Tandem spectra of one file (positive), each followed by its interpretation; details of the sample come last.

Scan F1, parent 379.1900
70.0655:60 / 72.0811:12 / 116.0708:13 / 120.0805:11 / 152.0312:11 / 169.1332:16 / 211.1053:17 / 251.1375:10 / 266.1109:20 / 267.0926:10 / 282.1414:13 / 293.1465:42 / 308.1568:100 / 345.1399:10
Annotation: By mass alone: 169.1332 C9H17N2O+, 120.0805 C8H10N+, 116.0708 C5H10NO2+, 72.0811 C4H10N+, 70.0655 C4H8N+. Possible markers: 70.0655 (proline immonium). No confident formula. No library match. Observed at 99 s.

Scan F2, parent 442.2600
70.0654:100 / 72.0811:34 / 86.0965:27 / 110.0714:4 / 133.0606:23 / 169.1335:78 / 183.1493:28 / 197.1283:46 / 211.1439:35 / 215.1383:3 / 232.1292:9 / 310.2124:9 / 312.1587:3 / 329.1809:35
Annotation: By mass alone: 169.1335 C9H17N2O+, 86.0965 C5H12N+, 72.0811 C4H10N+, 70.0654 C4H8N+. Possible markers: 86.0965 (leucine or isoleucine immonium), 70.0654 (proline immonium). No confident formula. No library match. Observed at 60 s.

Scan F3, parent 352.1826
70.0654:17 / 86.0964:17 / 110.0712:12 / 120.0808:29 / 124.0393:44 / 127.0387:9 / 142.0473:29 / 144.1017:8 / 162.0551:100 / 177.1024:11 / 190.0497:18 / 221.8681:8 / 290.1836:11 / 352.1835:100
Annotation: By mass alone: 144.1017 C7H14NO2+, 127.0387 C6H7O3+, 124.0393 C6H6NO2+, 120.0808 C8H10N+, 110.0712 C5H8N3+, 86.0964 C5H12N+, 70.0654 C4H8N+. Possible markers: 120.0808 (phenylalanine immonium), 86.0964 (leucine or isoleucine immonium), 70.0654 (proline immonium). No confident formula. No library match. Observed at 57 s.

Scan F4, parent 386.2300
70.0654:3 C4H8N+ / 84.0810:2 C5H10N+ / 95.0603:7 C5H7N2+ / 110.0714:37 C5H8N3+ / 112.0869:2 C5H10N3+ / 113.0712:2 C5H9N2O+ / 156.0768:16 C6H10N3O2+ / 162.0550:3 C9H8NO2+ / 162.8979:2 / 305.2256:2 / 340.2231:19 C17H30N3O4+ loss of CH2O2 / 341.2238:2 / 342.2393:2 C17H32N3O4+ loss of CO2 / 386.2286:100 precursor
Annotation: Ion formula probably C18H32N3O6+. Class: Carboxylic acids and derivatives. Observed at 103 s.

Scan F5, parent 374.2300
70.0655:5 C4H8N+ / 72.0811:14 C4H10N+ / 76.0070:2 / 80.8878:2 / 84.0443:3 / 86.0965:100 C5H12N+ / 97.9470:2 / 128.8354:2 / 148.0601:6 C5H10NO4+ / 199.1804:41 C11H23N2O+ / 227.1750:5 C12H23N2O2+ / 261.1442:4 C11H21N2O5+ / 269.8116:3 / 309.1801:3
Annotation: [M+H]+ of C17H31N3O6; a weak lead is Ile-Ile-Glu, CCC(C)C(N)C(=O)NC(C(=O)NC(CCC(=O)O)C(=O)O)C(C)CC or something close to it. Observed at 70 s.
Candidates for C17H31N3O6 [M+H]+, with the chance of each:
0.16 Ile-Ile-Glu, CCC(C)C(N)C(=O)NC(C(=O)NC(CCC(=O)O)C(=O)O)C(C)CC
0.10 Leu-Leu-Glu, CC(C)CC(N)C(=O)NC(CC(C)C)C(=O)NC(CCC(=O)O)C(=O)O
0.07 Ile-Leu-Glu, CCC(C)C(N)C(=O)NC(CC(C)C)C(=O)NC(CCC(=O)O)C(=O)O
0.05 Leu-Ile-Glu, CCC(C)C(NC(=O)C(N)CC(C)C)C(=O)NC(CCC(=O)O)C(=O)O
0.62 other

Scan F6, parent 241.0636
84.0808:2 / 98.0599:6 C5H8NO+ / 144.0807:100 C10H10N+ loss of H3NO3S / 145.0841:3 / 161.1074:6 C10H13N2+ loss of SO3 / 205.0970:6 / 223.1075:7
Annotation: Likely 2-(1H-indol-3-yl)ethylsulfamic acid, O=S(=O)(O)NCCc1c[nH]c2ccccc12 (C10H12N2O3S, [M+H]+). Observed at 55 s.
Candidates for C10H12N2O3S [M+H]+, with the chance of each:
0.73 2-(1H-indol-3-yl)ethylsulfamic acid, O=S(=O)(O)NCCc1c[nH]c2ccccc12
0.27 other

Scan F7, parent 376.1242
70.0654:15 C4H8N+ / 72.0810:21 C4H10N+ / 84.0444:18 C4H6NO+ / 84.0809:30 C5H10N+ / 86.0965:100 C5H12N+ / 134.0447:12 C4H8NO4+ / 150.0551:23 C8H8NO2+ / 178.0498:19 C9H8NO3+ / 179.0338:23 C9H7O4+ / 196.0603:30 C9H10NO4+ / 215.1392:33 / 243.1339:19 / 245.0765:21 / 376.1231:19 precursor
Annotation: Ion formula probably C15H22NO10+. Observed at 25 s.

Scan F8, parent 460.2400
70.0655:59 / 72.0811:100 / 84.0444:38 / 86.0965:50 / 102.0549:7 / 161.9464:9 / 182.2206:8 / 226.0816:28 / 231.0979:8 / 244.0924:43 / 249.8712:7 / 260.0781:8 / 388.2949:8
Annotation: By mass alone: 102.0549 C4H8NO2+, 86.0965 C5H12N+, 84.0444 C4H6NO+, 72.0811 C4H10N+, 70.0655 C4H8N+. Possible markers: 86.0965 (leucine or isoleucine immonium), 84.0444 (glutamate or glutamine fragment), 70.0655 (proline immonium). No confident formula. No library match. Observed at 73 s.

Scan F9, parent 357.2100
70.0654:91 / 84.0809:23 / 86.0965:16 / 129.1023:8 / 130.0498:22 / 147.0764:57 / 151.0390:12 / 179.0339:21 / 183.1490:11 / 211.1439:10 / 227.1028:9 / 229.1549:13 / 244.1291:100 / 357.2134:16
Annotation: By mass alone: 147.0764 C5H11N2O3+, 130.0498 C5H8NO3+, 129.1023 C6H13N2O+, 86.0965 C5H12N+, 84.0809 C5H10N+, 70.0654 C4H8N+. Possible markers: 86.0965 (leucine or isoleucine immonium), 84.0809 (lysine or pipecolate immonium), 70.0654 (proline immonium). No confident formula. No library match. Observed at 31 s.

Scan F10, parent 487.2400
70.0655:55 C4H8N+ / 86.0965:100 C5H12N+ / 129.1021:6 C6H13N2O+ / 147.0121:4 / 147.1129:7 C6H15N2O2+ / 148.0603:9 C5H10NO4+ / 181.0976:18 C9H13N2O2+ / 183.1493:6 C10H19N2O+ / 188.2075:4 / 199.1082:6 C9H15N2O3+ / 209.0927:9 C10H13N2O3+ / 261.1443:22 C11H21N2O5+ / 406.9648:4 / 433.7361:5
Annotation: C21H35N4O9+; most likely C21H34N4O9 as [M+H]+. No structure assigned. Observed at 66 s.
Candidates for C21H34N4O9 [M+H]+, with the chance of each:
0.07 CC(C)CC(NC(=O)C1CCCN1C(=O)C(N)CCC(=O)O)C(=O)NC(CCC(=O)O)C(=O)O (in silico)
0.03 CCC(C)C(NC(=O)C1CCCN1C(=O)C(N)CCC(=O)O)C(=O)NC(CCC(=O)O)C(=O)O (in silico)
0.90 other

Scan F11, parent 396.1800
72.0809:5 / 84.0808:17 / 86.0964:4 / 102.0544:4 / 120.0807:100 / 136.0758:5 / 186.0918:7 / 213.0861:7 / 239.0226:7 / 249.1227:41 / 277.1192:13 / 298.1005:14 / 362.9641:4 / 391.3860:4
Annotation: By mass alone: 120.0807 C8H10N+, 84.0808 C5H10N+. Possible markers: 120.0807 (phenylalanine immonium), 84.0808 (lysine or pipecolate immonium). No confident formula. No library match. Observed at 74 s.

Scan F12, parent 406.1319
84.0807:1 C5H10N+ / 116.0709:1 C5H10NO2+ / 126.0550:2 C6H8NO2+ / 148.0365:1 C6H7NNaO2+ / 184.0460:1 C4H10NO7+ / 185.0425:1 C6H10NaO5+ / 203.0526:11 C6H12NaO6+ / 203.1022:1 / 226.0688:11 C8H13NNaO5+ / 244.0792:6 C8H15NNaO6+ / 388.1216:1 C14H23NNaO10+ loss of H2O / 406.1320:100 precursor
Annotation: [M+Na]+ of C14H25NO11; a weak lead is Gal.beta.1-4GlcNAc, CC(=O)NC1C(O)OC(CO)C(OC2OC(CO)C(O)C(O)C2O)C1O or something close to it. Class: Organooxygen compounds. Observed at 18 s.
Candidates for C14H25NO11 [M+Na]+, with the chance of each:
0.17 Glycan Lacto-N-biose, CC(=O)NC1C(O)OC(CO)C(O)C1OC1OC(CO)C(O)C(O)C1O
0.08 CC(=O)NC1C(CO)OC(O)C(O)C1OC1OC(CO)C(O)C(O)C1O
0.07 CC(=O)NC1C(O)OC(CO)C(O)C1OC1(CO)OC(CO)C(O)C1O
0.05 GlcNAcbeta1-3Galbeta, CC(=O)NC1C(OC2C(O)C(O)OC(CO)C2O)OC(CO)C(O)C1O
0.04 Gal.beta.1-4GlcNAc, CC(=O)NC1C(O)OC(CO)C(OC2OC(CO)C(O)C(O)C2O)C1O
0.59 other

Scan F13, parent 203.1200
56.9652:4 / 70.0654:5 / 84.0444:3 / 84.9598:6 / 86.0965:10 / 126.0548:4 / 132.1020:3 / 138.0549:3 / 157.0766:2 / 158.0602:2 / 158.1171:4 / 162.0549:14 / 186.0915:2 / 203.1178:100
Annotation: Ion formula probably C12H15N2O+. Observed at 46 s.

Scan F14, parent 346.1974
55.0547:3 / 70.0655:8 C4H8N+ / 72.0811:74 C4H10N+ / 84.0809:6 C5H10N+ / 86.0965:100 C5H12N+ / 87.0997:2 / 100.0215:2 / 130.0864:2 / 185.1649:83 C10H21N2O+ / 186.1685:3 / 213.1599:23 C11H21N2O2+ / 232.1009:3 / 243.1138:2 / 247.1289:10 C10H19N2O5+ loss of C5H9NO
Annotation: [M+H]+ of C15H27N3O6; a weak lead is Leu-Asp-Val, CC(C)CC(N)C(=O)NC(CC(=O)O)C(=O)NC(C(=O)O)C(C)C or something close to it. Class: Polypeptides. Observed at 39 s.

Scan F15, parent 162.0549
84.9598:12 / 89.0386:1 C7H5+ loss of C2H3NO2 / 91.0541:1 C7H7+ loss of C2HNO2 / 102.9703:2 / 105.0334:12 C7H5O+ loss of C2H3NO / 105.0698:1 / 116.0496:6 C8H6N+ loss of CH2O2 / 119.0856:1 / 133.0647:1 / 134.0600:12 C8H8NO+ loss of CO / 139.9825:4 / 144.0442:7 C9H6NO+ loss of H2O / 144.0808:4 / 162.0549:100 precursor
Annotation: C9H8NO2+; most likely C9H7NO2 as [M+H]+. No structure assigned. Observed at 91 s.

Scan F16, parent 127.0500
56.0500:2 C3H6N+ loss of C2HNO2 / 82.0288:2 C4H4NO+ loss of CH3NO / 82.0652:6 / 84.0445:15 C4H6NO+ loss of HNCO / 84.0808:4 / 98.0600:2 / 100.0242:5 / 100.0756:2 / 105.0033:4 / 109.0287:2 / 109.0396:9 C5H5N2O+ loss of H2O / 110.0236:34 C5H4NO2+ loss of NH3 / 118.0347:2 / 127.0500:100 precursor
Annotation: Likely Thymine, Cc1cnc(O)nc1O (C5H6N2O2, [M+H]+). Class: Diazines. Observed at 29 s.
Candidates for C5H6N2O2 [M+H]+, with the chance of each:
0.87 Thymine, Cc1cnc(O)nc1O
0.13 other

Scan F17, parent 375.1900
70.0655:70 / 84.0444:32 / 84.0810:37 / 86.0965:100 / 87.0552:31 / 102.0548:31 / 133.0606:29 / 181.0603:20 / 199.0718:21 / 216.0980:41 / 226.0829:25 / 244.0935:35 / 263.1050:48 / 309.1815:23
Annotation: By mass alone: 102.0548 C4H8NO2+, 87.0552 C3H7N2O+, 86.0965 C5H12N+, 84.0810 C5H10N+, 84.0444 C4H6NO+, 70.0655 C4H8N+. Possible markers: 86.0965 (leucine or isoleucine immonium), 84.0810 (lysine or pipecolate immonium), 84.0444 (glutamate or glutamine fragment). No confident formula. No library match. Observed at 43 s.

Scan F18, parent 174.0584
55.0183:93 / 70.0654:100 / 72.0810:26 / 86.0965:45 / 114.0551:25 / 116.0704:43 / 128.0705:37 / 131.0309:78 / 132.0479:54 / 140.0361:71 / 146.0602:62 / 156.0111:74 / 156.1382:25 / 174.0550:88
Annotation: Losses from the precursor: C2H2O to 132.0479. By mass alone: 128.0705 C6H10NO2+, 116.0704 C5H10NO2+, 114.0551 C5H8NO2+, 86.0965 C5H12N+, 72.0810 C4H10N+, 70.0654 C4H8N+, 55.0183 C3H3O+. Possible markers: 86.0965 (leucine or isoleucine immonium), 70.0654 (proline immonium). No confident formula. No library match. Observed at 46 s.

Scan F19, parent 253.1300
60.0812:35 C3H10N+ / 70.0654:67 C4H8N+ / 72.0810:42 C4H10N+ / 84.0809:18 C5H10N+ / 110.0713:92 C5H8N3+ / 137.0458:18 C5H5N4O+ / 149.0598:41 C9H9O2+ / 153.0546:49 C8H9O3+ / 156.0768:100 C6H10N3O2+ loss of C5H7NO / 165.0546:38 C9H9O3+ loss of C2H8N4 / 195.0651:41 / 235.1199:51 / 236.0668:29 / 236.1277:57
Annotation: C11H17N4O3+; most likely C11H16N4O3 as [M+H]+. No structure assigned. Observed at 28 s.

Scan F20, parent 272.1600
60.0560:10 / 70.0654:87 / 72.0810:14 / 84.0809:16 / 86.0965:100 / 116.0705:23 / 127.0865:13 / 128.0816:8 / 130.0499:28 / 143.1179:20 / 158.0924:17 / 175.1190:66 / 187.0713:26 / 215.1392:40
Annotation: Losses from the precursor: C5H7NO3 to 143.1179. By mass alone: 158.0924 C6H12N3O2+, 143.1179 C7H15N2O+, 130.0499 C5H8NO3+, 128.0816 C5H10N3O+, 127.0865 C6H11N2O+, 116.0705 C5H10NO2+, 86.0965 C5H12N+, 84.0809 C5H10N+, 72.0810 C4H10N+, 70.0654 C4H8N+. Possible markers: 86.0965 (leucine or isoleucine immonium), 84.0809 (lysine or pipecolate immonium), 70.0654 (proline immonium). No confident formula. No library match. Observed at 35 s.

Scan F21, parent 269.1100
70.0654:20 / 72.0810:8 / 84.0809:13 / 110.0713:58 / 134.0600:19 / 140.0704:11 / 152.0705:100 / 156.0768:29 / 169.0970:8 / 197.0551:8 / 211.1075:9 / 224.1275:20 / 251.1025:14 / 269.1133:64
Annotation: By mass alone: 169.0970 C8H13N2O2+, 140.0704 C7H10NO2+, 84.0809 C5H10N+, 72.0810 C4H10N+, 70.0654 C4H8N+. Possible markers: 70.0654 (proline immonium). No confident formula. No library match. Observed at 30 s.

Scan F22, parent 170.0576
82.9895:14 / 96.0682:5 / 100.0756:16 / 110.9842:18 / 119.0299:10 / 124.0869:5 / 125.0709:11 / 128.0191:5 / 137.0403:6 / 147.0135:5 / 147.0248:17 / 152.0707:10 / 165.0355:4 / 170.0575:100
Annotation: Ion formula probably C6H13KNO2+. This ion alone may not settle the call. Observed at 17 s.

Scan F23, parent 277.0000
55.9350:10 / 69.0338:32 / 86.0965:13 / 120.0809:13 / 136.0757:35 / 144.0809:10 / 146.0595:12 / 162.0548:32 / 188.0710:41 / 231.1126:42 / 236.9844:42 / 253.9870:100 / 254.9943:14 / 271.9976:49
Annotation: By mass alone: 69.0338 C4H5O+. No confident formula. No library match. Observed at 77 s.

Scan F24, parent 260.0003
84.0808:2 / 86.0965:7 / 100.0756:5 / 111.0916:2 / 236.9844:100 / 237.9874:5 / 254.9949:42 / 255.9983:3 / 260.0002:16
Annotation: No confident formula. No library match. Observed at 74 s.

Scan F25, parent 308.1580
70.0652:7 C4H8N+ / 107.0856:10 C8H11+ / 124.0395:8 C6H6NO2+ / 125.0963:7 C8H13O+ / 138.0523:14 C5H9NNaO2+ / 146.0597:12 C9H8NO+ / 162.0550:8 C9H8NO2+ / 188.1911:6 / 195.0741:41 C7H12N2NaO3+ / 211.1047:8 C8H16N2NaO3+ loss of C5H7NO / 237.9809:12 / 251.9934:8 / 279.9905:13 / 308.1579:100 precursor
Annotation: Ion formula probably C13H23N3NaO4+. This spectrum alone may not be enough to confirm it. Observed at 93 s.

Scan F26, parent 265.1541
72.0810:12 C4H10N+ / 107.0492:5 C7H7O+ / 120.0807:100 C8H10N+ / 121.0843:5 / 122.0711:4 / 166.0474:6 / 198.0501:4 / 265.1572:7 precursor
Annotation: [M+H]+ of C14H20N2O3; probably Phenylalanylvaline, CC(C)C(NC(=O)C(N)Cc1ccccc1)C(=O)O or a near isomer. Class: Carboxylic acids and derivatives. Observed at 91 s.
Candidates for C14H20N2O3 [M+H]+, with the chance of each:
0.87 Phenylalanylvaline, CC(C)C(NC(=O)C(N)Cc1ccccc1)C(=O)O
0.13 other

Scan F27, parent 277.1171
70.0652:8 C4H8N+ / 84.0444:14 C4H6NO+ / 86.0965:12 C5H12N+ / 118.0859:10 C5H12NO2+ / 120.0807:45 C8H10N+ / 132.0807:14 C9H10N+ / 136.0757:32 C8H10NO+ / 144.0800:8 C10H10N+ / 146.1108:8 / 166.0860:8 C9H12NO2+ / 168.0797:8 / 185.1072:14 C12H13N2+ loss of C2H4O4 / 231.1131:54 C13H15N2O2+ loss of CH2O2 / 277.1174:100 precursor
Annotation: C14H17N2O4+; most likely C14H16N2O4 as [M+H]+. No structure assigned. This scan alone may not settle the call. Observed at 69 s.
Candidates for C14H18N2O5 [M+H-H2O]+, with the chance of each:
0.19 Glutamylphenylalanine, NC(CCC(=O)NC(Cc1ccccc1)C(=O)O)C(=O)O
0.81 other

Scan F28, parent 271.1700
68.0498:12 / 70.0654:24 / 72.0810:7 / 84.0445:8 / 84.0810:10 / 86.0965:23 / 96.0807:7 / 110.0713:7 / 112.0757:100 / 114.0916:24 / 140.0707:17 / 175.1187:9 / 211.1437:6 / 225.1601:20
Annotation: By mass alone: 110.0713 C5H8N3+, 96.0807 C6H10N+, 86.0965 C5H12N+, 84.0810 C5H10N+, 72.0810 C4H10N+, 70.0654 C4H8N+, 68.0498 C4H6N+. Possible markers: 86.0965 (leucine or isoleucine immonium), 70.0654 (proline immonium). No confident formula. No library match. Observed at 41 s.

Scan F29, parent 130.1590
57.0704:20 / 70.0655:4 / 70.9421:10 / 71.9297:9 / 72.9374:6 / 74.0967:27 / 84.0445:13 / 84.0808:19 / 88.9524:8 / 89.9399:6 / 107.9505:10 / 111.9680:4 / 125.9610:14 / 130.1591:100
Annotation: The ion is C8H20N+. Observed at 88 s.

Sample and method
Species: Homo sapiens
Mass spectrometer: Q Exactive
Preparation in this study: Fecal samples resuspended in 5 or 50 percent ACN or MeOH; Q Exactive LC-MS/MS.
Sample metadata: material: feces; extract: 5% methanol
Title: Fecal characterization test dataset
MassIVE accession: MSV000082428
